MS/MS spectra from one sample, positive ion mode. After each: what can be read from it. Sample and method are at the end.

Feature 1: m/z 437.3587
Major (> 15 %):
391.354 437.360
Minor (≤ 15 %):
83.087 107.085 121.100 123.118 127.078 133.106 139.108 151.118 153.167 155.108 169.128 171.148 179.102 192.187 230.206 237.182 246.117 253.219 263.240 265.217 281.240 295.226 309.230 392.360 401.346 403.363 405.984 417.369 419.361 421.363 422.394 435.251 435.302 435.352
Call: Ion formula probably C27H49O4+. A better scan would help confirm this. Retention 5.6 min.

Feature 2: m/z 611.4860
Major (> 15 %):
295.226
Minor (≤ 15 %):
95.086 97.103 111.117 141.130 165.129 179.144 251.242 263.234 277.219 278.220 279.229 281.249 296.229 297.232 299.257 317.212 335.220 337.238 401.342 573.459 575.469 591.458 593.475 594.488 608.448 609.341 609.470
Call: Unknown. Retention 5.6 min.

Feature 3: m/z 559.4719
Major (> 15 %):
95.087 [C7H11+] 283.188 [C16H27O4+] 541.459 [C36H61O3+] 557.454 559.471 [C36H63O4+ precursor]
Minor (≤ 15 %):
96.090 121.105 137.098 [C9H13O+] 175.148 [C13H19+] 199.147 [C15H19+] 209.154 [C13H21O2+] 233.226 [C17H29+] 245.229 [C18H29+] 277.220 278.219 291.238 307.264 [C20H35O2+] 319.265 [C21H35O2+] 339.251 [C20H35O4+] 403.351 405.298 [C25H41O4+] 429.373 [C29H49O2+] 433.327 [C27H45O4+] 447.340 447.369 449.352 450.360 463.375 [C29H51O4+] 523.445 [C36H59O2+] 524.448 539.384 539.448 541.356 542.463 545.423 556.445
Call: Ion formula probably C36H63O4+. A better scan would help confirm this. Retention 5.7 min.

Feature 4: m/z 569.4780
Major (> 15 %):
143.070 [C7H11O3+] 279.233 [C18H31O2+] 373.316 374.318 515.445 [C34H59O3+] 533.456 [C34H61O4+] 534.457 549.452 551.471 [C34H63O5+] 552.473
Minor (≤ 15 %):
83.086 [C6H11+] 97.101 [C7H13+] 111.117 [C8H15+] 175.095 [C8H15O4+] 189.111 [C9H17O4+] 217.164 235.205 [C16H27O+] 245.226 [C18H29+] 263.235 [C18H31O+] 271.226 [C16H31O3+] 281.250 [C18H33O2+] 282.281 311.302 391.336 392.327 403.341 [C23H47O5+] 405.370 [C27H49O2+] 407.386 [C27H51O2+] 487.460 497.439 [C34H57O2+] 498.435 531.452 550.455 555.442 566.575 567.394
Call: Ion formula probably C34H65O6+. Retention 5.7 min.

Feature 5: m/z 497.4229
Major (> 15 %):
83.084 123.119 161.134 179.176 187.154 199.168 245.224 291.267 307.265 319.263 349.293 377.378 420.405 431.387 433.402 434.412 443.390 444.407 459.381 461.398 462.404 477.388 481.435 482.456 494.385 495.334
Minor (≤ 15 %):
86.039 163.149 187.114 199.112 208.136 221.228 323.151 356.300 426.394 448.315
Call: Neutral losses: 2 H2O to 461.398, 3 H2O to 443.390. Small ions: 163.149 C12H19+, 123.119 C9H15+, 83.084 C6H11+. Tentative formulas, best first: C30H57O5+ (score 0.46, explains 79%). Retention 5.7 min.

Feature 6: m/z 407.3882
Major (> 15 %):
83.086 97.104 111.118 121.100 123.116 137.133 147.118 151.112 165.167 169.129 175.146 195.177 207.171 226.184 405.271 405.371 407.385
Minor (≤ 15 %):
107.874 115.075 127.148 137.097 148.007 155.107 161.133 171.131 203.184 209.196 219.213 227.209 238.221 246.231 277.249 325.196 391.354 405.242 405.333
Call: Small ions: 137.133 C10H17+, 127.148 C9H19+, 111.118 C8H15+, 83.086 C6H11+. Retention 5.7 min.

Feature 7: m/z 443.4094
Major (> 15 %):
83.088 85.104 95.086 [C7H11+] 97.102 [C7H13+] 109.101 [C8H13+] 111.118 [C8H15+] 113.136 123.117 [C9H15+] 125.134 [C9H17+] 135.120 139.151 147.116 [C11H15+] 149.132 [C11H17+] 151.111 [C10H15O+] 153.164 [C11H21+] 155.179 [C11H23+] 161.131 [C12H17+] 165.128 [C11H17O+] 165.165 [C12H21+] 179.143 [C12H19O+] 183.138 [C11H19O2+] 189.164 [C14H21+] 193.160 [C13H21O+] 199.168 [C12H23O2+] 217.195 [C16H25+] 221.194 227.201 [C14H27O2+] 235.211 263.235 265.253 283.265 [C18H35O2+] 371.370 [C27H47+] 389.387 407.389 [C27H51O2+] 408.396 409.402
Call: Ion formula probably C27H55O4+. Class: Fatty Acyls. Retention 5.7 min.

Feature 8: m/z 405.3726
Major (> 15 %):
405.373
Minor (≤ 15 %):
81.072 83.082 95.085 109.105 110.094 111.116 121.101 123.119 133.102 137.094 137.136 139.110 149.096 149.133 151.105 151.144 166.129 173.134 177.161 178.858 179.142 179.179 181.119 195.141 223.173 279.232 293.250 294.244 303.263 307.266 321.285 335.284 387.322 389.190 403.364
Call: Ion formula probably C27H49O2+. Possibly formed in the source. Retention 5.7 min.

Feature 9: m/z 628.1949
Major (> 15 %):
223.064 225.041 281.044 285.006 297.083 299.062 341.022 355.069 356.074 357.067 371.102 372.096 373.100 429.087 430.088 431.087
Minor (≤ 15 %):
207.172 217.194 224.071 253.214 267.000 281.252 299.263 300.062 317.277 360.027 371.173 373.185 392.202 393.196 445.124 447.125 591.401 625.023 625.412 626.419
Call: Likely siloxane background ion. Retention 5.7 min.

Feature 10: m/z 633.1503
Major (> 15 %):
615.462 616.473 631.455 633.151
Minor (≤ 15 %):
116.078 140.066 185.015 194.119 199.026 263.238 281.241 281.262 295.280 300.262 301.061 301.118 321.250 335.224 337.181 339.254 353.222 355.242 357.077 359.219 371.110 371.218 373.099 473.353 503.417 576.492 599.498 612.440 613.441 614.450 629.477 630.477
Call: Ion formula probably C27H30NaO16+. This ion alone may not settle the call. Retention 5.8 min.

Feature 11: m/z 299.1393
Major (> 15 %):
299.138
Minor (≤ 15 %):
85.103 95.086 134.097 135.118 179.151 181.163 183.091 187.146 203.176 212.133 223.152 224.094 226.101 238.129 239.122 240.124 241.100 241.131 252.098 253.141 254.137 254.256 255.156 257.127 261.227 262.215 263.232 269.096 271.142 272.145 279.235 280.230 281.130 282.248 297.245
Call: Ion formula probably C17H19N2O3+. A better scan would help confirm this. Retention 5.8 min.

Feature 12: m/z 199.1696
Major (> 15 %):
83.087 [C6H11+] 85.068 85.103 95.085 [C7H11+] 97.068 97.102 [C7H13+] 121.100 [C9H13+] 125.096 [C8H13O+] 140.115 163.149 [C12H19+] 164.156 181.159 [C12H21O+] 182.167 199.172
Minor (≤ 15 %):
83.104 93.071 [C7H9+] 97.023 98.067 98.855 99.081 [C6H11O+] 101.063 111.087 122.107 123.113 125.962 139.098 139.122 156.982
Call: [M+H]+ of C12H22O2; probably gamma-Dodecalactone, CCCCCCCCC1CCC(=O)O1 or a near isomer. Class: Lactones. Retention 5.8 min.
Possible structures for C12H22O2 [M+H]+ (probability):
  7-Hexyloxepan-2-one, CCCCCCC1CCCCC(=O)O1: 18%
  5-Dodecanolide, CCCCCCCC1CCCC(=O)O1: 13%
  gamma-Dodecalactone, CCCCCCCCC1CCC(=O)O1: 9%
  10-Methylundecan-5-olide, CC(C)CCCCC1CCCC(=O)O1: 7%
  9-butyloxonan-2-one, CCCCC1CCCCCCC(=O)O1: 6%
  something else: 47%

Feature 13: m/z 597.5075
Major (> 15 %):
139.112 [C9H15O+] 185.118 [C10H17O3+] 203.129 [C10H19O4+] 245.229 [C18H29+] 263.237 [C18H31O+] 279.232 [C18H31O2+] 281.248 [C18H33O2+] 375.362 [C26H47O+] 391.359 [C26H47O2+] 405.373 [C27H49O2+] 406.375 435.347 559.471 560.479 561.489 [C36H65O4+] 562.487 577.482 578.485 579.495 [C36H67O5+]
Minor (≤ 15 %):
97.103 [C7H13+] 121.102 [C9H13+] 167.107 [C10H15O2+] 265.220 277.217 [C18H29O2+] 293.249 [C19H33O2+] 299.259 [C18H35O3+] 392.360 393.371 [C26H49O2+] 417.335 419.350 436.351 463.378 541.464 580.504 594.479 595.496
Call: Ion formula probably C36H69O6+. A better scan would help confirm this. Retention 5.8 min.

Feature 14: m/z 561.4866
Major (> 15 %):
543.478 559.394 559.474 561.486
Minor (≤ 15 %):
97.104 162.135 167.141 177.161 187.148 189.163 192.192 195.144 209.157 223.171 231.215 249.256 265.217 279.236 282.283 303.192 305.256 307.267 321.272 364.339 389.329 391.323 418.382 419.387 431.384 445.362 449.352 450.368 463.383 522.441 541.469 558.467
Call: Ion formula probably C36H65O4+. A better scan would help confirm this. Retention 5.9 min.

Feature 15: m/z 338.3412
Major (> 15 %):
135.118 [C10H15+] 321.318 [C22H41O+] 338.342 [C22H44NO+ precursor]
Minor (≤ 15 %):
81.072 [C6H9+] 83.087 [C6H11+] 85.100 [C6H13+] 91.056 [C7H7+] 97.101 [C7H13+] 100.078 109.103 [C8H13+] 112.121 121.102 [C9H13+] 125.094 [C8H13O+] 125.136 128.111 139.115 139.151 142.125 149.131 [C11H17+] 153.127 [C10H17O+] 170.155 [C10H20NO+] 177.163 [C13H21+] 184.169 [C11H22NO+] 198.184 [C12H24NO+] 199.187 212.201 [C13H26NO+] 212.245 227.219 240.242 241.233 247.244 254.248 [C16H32NO+] 268.266 [C17H34NO+] 282.275 303.306 [C22H39+] 322.320
Call: Tentatively the lipid FA 22:1 amide (C22H43NO, [M+H]+). Retention 5.9 min.

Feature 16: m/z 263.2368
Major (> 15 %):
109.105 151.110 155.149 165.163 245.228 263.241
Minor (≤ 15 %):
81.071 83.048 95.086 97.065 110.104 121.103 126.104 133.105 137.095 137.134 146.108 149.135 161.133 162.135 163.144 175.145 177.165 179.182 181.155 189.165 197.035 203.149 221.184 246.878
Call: Small ions: 137.134 C10H17+, 121.103 C9H13+, 81.071 C6H9+. Retention 6.0 min.

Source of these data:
Species: Homo sapiens
Instrument: maXis
Preparation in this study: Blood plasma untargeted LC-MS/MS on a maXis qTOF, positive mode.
Sample metadata: clinical group: after antibiotics; treatment: probe drugs (omeprazole, dextromethorphan, caffeine, midazolam); material: blood plasma; time: 360 min after dosing; method: LC-MS/MS positive mode maXis
Data set: INN - Drug Metabolism Blood
Tags: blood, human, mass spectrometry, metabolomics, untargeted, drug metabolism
